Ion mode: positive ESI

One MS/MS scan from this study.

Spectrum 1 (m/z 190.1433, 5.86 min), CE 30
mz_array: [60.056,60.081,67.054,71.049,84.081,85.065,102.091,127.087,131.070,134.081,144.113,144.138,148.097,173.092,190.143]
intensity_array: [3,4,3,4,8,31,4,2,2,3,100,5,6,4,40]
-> Tentative composition C9H20NO3+. This spectrum alone may not be enough to confirm it.
